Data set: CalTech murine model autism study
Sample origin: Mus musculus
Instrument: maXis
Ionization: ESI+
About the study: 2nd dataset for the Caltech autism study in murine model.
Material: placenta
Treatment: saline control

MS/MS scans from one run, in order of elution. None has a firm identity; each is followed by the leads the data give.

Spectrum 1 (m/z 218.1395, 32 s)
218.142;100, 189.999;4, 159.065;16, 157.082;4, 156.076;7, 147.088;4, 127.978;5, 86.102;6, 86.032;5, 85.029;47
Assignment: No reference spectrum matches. Formula candidates: C10H20NO4+, score 0.30. Precursor loses C3H9N to 159.065. By mass alone: 85.029 C4H5O2+.

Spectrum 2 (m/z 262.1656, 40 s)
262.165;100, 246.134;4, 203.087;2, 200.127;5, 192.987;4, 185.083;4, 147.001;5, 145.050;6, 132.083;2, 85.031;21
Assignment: Tentative composition C12H24NO5+.

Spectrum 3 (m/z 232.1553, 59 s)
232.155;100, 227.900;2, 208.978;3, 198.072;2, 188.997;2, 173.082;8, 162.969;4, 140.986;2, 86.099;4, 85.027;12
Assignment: Tentative composition C11H22NO4+.

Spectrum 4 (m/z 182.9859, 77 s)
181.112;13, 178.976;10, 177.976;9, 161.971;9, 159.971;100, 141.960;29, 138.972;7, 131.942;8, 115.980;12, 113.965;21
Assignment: Likely inorganic or metal-containing ion.

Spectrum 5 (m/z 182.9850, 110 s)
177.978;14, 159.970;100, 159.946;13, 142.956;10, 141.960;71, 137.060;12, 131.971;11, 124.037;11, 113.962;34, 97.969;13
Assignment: Likely inorganic or metal-containing ion.

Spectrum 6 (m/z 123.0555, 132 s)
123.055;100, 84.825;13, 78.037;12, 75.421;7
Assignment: Tentative composition C6H7N2O+. This scan alone may not settle the call.

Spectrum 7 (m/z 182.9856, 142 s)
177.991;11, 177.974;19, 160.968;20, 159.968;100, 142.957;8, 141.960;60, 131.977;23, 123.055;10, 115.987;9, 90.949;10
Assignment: Likely inorganic or metal-containing ion.

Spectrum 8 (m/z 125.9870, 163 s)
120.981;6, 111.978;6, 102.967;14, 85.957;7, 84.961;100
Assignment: Likely inorganic or metal-containing ion.

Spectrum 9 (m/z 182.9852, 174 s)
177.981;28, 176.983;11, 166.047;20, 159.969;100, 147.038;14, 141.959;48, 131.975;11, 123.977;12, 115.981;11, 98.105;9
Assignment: Likely inorganic or metal-containing ion.

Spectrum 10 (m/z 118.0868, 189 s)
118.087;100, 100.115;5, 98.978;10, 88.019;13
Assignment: Tentative composition C5H12NO2+.

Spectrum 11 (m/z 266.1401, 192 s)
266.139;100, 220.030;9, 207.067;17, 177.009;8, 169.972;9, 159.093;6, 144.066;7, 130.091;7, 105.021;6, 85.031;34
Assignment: The ion is C14H20NO4+. This scan alone may not settle the call.

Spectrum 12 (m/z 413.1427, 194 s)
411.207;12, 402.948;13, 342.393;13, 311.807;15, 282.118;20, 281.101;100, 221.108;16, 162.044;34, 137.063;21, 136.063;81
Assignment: [M+H]+ of C15H20N6O8; probably N6-Threonylcarbamoyladenosine, CC(O)C(NC(=O)Nc1ncnc2c1ncn2C1OC(CO)C(O)C1O)C(=O)O or a near isomer.
Chance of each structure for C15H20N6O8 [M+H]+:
- 47% N6-Threonylcarbamoyladenosine, CC(O)C(NC(=O)Nc1ncnc2c1ncn2C1OC(CO)C(O)C1O)C(=O)O
- 6% CC(O)C(NC(=O)Nc1ncnc2c1ncn2C1(CO)OCC(O)C1O)C(=O)O
- 6% CC(O)C(NC(=O)Nc1ncnc2c1ncn2C1(O)COC(CO)C1O)C(=O)O
- 4% CC(O)C(N)C(=O)OC(=O)Nc1ncnc2c1ncn2C1OC(CO)C(O)C1O
- 37% none of these
Assigned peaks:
- 281.101 C10H13N6O4+ loss of C5H8O4
- 162.044 C8H6N2O2+•
- 136.063 C5H6N5+

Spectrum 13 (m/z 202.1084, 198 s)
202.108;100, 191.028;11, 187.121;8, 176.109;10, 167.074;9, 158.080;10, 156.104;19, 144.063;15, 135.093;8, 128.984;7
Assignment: Tentative composition C9H16NO4+.

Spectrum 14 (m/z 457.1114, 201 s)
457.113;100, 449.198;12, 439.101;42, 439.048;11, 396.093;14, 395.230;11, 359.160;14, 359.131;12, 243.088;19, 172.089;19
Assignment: Tentatively flavin mononucleotide, Cc1cc2nc3c(O)nc(=O)nc-3n(CC(O)C(O)C(O)COP(=O)(O)O)c2cc1C (C17H21N4O9P, [M+H]+).

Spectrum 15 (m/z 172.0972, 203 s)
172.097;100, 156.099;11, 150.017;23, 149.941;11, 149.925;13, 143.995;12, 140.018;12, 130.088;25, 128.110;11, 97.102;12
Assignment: Tentative composition C8H14NO3+.

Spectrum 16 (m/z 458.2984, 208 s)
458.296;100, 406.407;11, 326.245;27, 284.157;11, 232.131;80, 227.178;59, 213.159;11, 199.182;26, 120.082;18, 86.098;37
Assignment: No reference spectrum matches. No confident formula. By mass alone: 120.082 C8H10N+, 86.098 C5H12N+.

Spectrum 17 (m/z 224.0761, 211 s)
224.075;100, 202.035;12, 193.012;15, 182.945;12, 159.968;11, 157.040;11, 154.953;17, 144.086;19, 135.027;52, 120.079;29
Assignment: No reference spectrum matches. No confident formula.

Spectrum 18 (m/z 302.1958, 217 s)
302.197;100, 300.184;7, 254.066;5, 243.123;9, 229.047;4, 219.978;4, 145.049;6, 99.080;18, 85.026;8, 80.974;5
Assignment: Tentative composition C15H28NO5+.

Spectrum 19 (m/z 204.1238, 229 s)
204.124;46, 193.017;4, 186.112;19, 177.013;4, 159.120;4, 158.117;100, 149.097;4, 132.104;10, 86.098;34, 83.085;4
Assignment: Tentative composition C9H18NO4+. Another ion of the same compound would help confirm this.

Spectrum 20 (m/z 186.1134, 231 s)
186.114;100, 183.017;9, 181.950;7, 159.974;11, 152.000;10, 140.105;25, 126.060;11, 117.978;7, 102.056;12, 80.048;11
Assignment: Tentative composition C9H16NO3+.

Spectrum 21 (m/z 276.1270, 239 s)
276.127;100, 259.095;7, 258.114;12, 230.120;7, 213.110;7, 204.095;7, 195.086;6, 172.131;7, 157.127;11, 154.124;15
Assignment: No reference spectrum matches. No confident formula.

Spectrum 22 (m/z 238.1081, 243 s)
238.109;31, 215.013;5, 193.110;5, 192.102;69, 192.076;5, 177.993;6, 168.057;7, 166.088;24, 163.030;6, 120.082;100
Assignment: C12H16NO4+; most likely C12H15NO4 as [M+H]+. No structure assigned. Likely class: Carboxylic acids and derivatives. This scan alone may not settle the call.
Chance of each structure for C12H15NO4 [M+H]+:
- 28% N-lactoyl-phenylalanine, CC(O)C(=O)NC(Cc1ccccc1)C(=O)O
- 72% none of these
Assigned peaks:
- 238.109 C12H16NO4+ (precursor)
- 192.102 C11H14NO2+ loss of CH2O2
- 166.088 C9H12NO2+ loss of C3H4O2
- 120.082 C8H10N+ loss of C4H6O4

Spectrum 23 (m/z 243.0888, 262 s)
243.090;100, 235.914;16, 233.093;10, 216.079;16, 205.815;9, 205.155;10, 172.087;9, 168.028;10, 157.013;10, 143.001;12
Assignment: Tentative composition C12H11N4O2+.

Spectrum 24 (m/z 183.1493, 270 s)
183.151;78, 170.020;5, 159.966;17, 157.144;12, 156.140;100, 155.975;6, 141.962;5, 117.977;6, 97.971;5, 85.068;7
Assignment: C10H19N2O+; most likely C10H18N2O as [M+H]+. No structure assigned. This scan alone may not settle the call.
Assigned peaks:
- 183.151 C10H19N2O+ (precursor)
- 156.140 C9H18NO+ loss of HCN

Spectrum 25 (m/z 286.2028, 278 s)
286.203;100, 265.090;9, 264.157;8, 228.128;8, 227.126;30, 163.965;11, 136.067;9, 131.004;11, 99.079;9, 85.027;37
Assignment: Tentative composition C15H28NO4+.

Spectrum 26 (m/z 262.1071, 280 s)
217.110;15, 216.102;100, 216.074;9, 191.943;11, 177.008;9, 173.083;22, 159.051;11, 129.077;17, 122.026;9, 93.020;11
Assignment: Tentative composition C14H16NO4+.
Assigned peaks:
- 217.110 C13H15NO2+•
- 216.102 C13H14NO2+ loss of CH2O2
- 173.083 C8H13O4+ loss of C6H3N
- 93.020 C2H5O4+ loss of C12H11N

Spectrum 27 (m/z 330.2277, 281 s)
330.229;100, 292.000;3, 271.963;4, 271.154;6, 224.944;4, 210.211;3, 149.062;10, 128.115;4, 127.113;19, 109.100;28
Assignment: Tentative composition C17H32NO5+.

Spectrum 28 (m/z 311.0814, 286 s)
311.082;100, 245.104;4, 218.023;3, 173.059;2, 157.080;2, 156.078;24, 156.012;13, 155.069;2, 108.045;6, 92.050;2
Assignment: Likely Sulfadimethoxine, COc1cc(NS(=O)(=O)c2ccc(N)cc2)nc(OC)n1 (C12H14N4O4S, [M+H]+). Likely class: Benzene and substituted derivatives.
Chance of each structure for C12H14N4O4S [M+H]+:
- 79% Sulfadimethoxine, COc1cc(NS(=O)(=O)c2ccc(N)cc2)nc(OC)n1
- 9% sulphamoprine, COc1cc(OC)nc(NS(=O)(=O)c2ccc(N)cc2)n1
- 5% Sulfadoxine, COc1ncnc(NS(=O)(=O)c2ccc(N)cc2)c1OC
- 7% none of these
Assigned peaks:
- 311.082 C12H15N4O4S+ (precursor)
- 245.104 C12H13N4O2+ loss of H2O2S
- 156.078 C6H10N3O2+ loss of C6H5NO2S
- 156.012 C6H6NO2S+ loss of C6H9N3O2
- 108.045 C6H6NO+
- 92.050 C6H6N+

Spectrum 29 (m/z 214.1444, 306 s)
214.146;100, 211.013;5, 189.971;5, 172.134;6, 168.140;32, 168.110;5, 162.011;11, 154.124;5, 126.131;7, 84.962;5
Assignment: C11H20NO3+; most likely C11H19NO3 as [M+H]+. No structure assigned.
Assigned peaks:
- 214.146 C11H20NO3+ (precursor)
- 172.134 C9H18NO2+ loss of C2H2O
- 168.140 C10H18NO+ loss of CH2O2
- 154.124 C9H16NO+ loss of C2H4O2

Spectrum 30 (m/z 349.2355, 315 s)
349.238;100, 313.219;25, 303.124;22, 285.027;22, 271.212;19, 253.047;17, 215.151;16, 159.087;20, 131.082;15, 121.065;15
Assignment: Tentative composition C21H33O4+. This scan alone may not settle the call. Some main peaks are unassigned, so the spectrum may be mixed.

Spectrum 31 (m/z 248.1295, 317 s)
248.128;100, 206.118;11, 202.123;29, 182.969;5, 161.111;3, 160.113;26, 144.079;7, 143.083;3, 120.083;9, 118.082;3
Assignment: C14H18NO3+; most likely C14H17NO3 as [M+H]+. No structure assigned. This scan alone may not settle the call.
Chance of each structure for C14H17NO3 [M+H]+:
- 36% 2-(4-oxopent-2-en-2-ylamino)-3-phenylpropanoic acid, CC(=O)C=C(C)NC(Cc1ccccc1)C(=O)O
- 64% none of these
Assigned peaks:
- 248.128 C14H18NO3+ (precursor)
- 206.118 C12H16NO2+ loss of C2H2O
- 202.123 C13H16NO+ loss of CH2O2
- 160.113 C11H14N+ loss of C3H4O3

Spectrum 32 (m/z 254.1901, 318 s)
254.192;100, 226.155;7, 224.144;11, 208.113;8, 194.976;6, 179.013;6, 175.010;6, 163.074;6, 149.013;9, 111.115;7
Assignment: Tentative composition C18H24N+. This scan alone may not settle the call.

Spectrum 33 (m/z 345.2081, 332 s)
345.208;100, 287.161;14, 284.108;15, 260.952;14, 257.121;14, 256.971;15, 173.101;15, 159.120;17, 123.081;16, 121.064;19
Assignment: Tentative composition C21H29O4+. This scan alone may not settle the call. Some main peaks are unassigned, so the spectrum may be mixed.

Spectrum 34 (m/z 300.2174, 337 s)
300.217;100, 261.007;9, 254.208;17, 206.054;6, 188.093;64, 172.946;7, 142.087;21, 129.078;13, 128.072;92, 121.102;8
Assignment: Tentative composition C16H30NO4+. This scan alone may not settle the call.
